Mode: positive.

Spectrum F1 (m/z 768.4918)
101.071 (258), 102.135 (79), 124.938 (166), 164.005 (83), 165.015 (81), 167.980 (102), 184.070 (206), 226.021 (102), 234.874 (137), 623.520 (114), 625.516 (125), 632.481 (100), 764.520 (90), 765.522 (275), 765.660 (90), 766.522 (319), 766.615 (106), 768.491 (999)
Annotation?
Fragments with one fitting formula: 101.071 C4H9N2O+. No formula scored well. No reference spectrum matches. Elutes at 837 s.

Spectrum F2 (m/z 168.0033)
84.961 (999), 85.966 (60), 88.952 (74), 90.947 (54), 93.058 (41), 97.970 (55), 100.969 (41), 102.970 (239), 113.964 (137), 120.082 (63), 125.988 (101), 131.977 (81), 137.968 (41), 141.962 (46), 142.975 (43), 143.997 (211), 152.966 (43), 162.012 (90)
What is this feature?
Likely inorganic or metal-containing ion. Elutes at 898 s.

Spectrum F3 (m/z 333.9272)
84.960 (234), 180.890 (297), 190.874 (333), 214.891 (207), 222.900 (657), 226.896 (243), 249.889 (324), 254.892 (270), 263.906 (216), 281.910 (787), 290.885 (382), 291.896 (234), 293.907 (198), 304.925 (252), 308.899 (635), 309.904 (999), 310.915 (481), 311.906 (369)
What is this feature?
Likely inorganic or metal-containing ion. Elutes at 898 s.

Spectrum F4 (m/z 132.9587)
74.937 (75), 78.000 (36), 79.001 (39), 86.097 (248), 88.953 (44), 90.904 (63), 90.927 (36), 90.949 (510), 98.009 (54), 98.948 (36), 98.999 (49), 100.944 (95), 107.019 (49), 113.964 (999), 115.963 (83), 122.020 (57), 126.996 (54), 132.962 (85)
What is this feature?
Likely inorganic or metal-containing ion. Elutes at 900 s.

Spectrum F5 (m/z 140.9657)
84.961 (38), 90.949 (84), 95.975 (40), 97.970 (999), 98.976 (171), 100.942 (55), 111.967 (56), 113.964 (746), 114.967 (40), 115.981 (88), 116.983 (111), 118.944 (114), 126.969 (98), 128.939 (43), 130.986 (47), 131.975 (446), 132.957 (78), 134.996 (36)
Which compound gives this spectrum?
Likely inorganic or metal-containing ion. Elutes at 900 s.

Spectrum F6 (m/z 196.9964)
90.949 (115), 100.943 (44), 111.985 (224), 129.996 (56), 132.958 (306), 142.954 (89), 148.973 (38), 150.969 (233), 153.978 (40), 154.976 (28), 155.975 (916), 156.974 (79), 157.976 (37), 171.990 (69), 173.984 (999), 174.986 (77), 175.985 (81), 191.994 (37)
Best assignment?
Likely inorganic or metal-containing ion. Elutes at 901 s.

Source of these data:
Organism or sample type: Mus musculus
Acquired on: maXis
Sample: antibiotics: none; genotype: wild type; strain: C57Bl/6; method: reverse phase C18, ESI positive, maXis Impact HD; health: NASH, obesity, HCC; time: 11 months; treatment: high-fat diet; extract: ethanol-water (9:1); material: feces
Project: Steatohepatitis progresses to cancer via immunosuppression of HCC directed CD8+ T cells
